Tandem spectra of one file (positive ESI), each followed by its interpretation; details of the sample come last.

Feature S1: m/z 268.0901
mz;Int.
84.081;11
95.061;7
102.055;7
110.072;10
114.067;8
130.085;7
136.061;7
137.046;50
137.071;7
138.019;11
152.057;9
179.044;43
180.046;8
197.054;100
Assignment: Fragments with one fitting formula: 102.055 C4H8NO2+, 84.081 C5H10N+. Formula: undetermined. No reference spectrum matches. tR 44 s.

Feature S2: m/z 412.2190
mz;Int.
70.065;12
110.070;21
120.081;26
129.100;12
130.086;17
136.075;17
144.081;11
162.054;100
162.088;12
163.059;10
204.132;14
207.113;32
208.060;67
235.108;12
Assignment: Fragments with one fitting formula: 144.081 C10H10N+, 120.081 C8H10N+, 110.070 C5H8N3+, 70.065 C4H8N+. Possible markers: 120.081 (phenylalanine immonium), 110.070 (histidine immonium). Formula: undetermined. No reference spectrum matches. tR 205 s.

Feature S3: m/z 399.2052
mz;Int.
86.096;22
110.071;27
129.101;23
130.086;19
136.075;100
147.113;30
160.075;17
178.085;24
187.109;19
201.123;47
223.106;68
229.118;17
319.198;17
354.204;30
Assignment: Fragments with one fitting formula: 86.096 C5H12N+. Possible markers: 86.096 (leucine or isoleucine immonium). Formula: undetermined. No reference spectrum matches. tR 209 s.

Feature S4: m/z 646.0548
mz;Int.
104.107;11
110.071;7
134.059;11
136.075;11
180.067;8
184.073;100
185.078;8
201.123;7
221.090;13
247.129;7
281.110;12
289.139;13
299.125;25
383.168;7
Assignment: Fragments with one fitting formula: 136.075 C8H10NO+, 104.107 C5H14NO+. Formula: undetermined. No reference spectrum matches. tR 212 s.

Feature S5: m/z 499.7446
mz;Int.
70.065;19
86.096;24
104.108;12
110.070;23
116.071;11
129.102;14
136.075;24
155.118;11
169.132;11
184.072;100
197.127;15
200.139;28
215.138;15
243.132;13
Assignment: Fragments with one fitting formula: 129.102 C6H13N2O+, 116.071 C5H10NO2+, 110.070 C5H8N3+, 86.096 C5H12N+, 70.065 C4H8N+. Possible markers: 110.070 (histidine immonium), 70.065 (proline immonium). Formula: undetermined. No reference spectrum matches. tR 218 s.

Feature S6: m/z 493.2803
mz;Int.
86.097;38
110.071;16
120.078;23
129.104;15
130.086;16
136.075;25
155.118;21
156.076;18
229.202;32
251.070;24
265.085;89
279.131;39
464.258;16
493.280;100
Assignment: Best ion formula, uncertain: C28H37N4O4+. This spectrum alone may not be enough to confirm it. tR 229 s.
Structure candidates for C28H36N4O4 [M+H]+, most likely first: O=C1C2c3cc(ccc3OC2c2ccc(O)cc2)C2CC(O)=NCCCN1CCCCNCCCN2 (0.27); O=C1CC2NCCCNCCCCN(CCCN1)C(=O)C=Cc1ccc(O)c(c1)Oc1ccc2cc1 (0.04); other (0.69)
Fragment ions: 110.071 C5H8N3+; 130.086 C6H12NO2+; 136.075 C8H10NO+; 155.118 C8H15N2O+; 156.076 C6H10N3O2+; 229.202 C11H25N4O+; 251.070 C16H11O3+; 265.085 C17H13O3+; 279.131 C14H19N2O4+; 493.280 C28H37N4O4+ (precursor)

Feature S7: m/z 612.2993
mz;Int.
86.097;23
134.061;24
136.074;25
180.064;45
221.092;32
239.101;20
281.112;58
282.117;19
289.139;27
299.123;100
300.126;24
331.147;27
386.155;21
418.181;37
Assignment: Fragments with one fitting formula: 86.097 C5H12N+. Possible markers: 86.097 (leucine or isoleucine immonium). Formula: undetermined. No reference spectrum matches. tR 232 s.

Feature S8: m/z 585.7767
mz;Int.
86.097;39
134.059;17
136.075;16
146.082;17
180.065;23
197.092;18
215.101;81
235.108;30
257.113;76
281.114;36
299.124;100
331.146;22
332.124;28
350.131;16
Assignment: Fragments with one fitting formula: 146.082 C6H12NO3+. Formula: undetermined. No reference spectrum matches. tR 242 s.

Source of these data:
Sample origin: Mus musculus
Mass spectrometer: maXis
Preparation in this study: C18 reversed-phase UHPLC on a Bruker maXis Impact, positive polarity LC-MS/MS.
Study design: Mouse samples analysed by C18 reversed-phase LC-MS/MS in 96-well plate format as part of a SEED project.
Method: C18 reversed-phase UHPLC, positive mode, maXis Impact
Data set: SEED - select analysis files
Keywords: SEED
MassIVE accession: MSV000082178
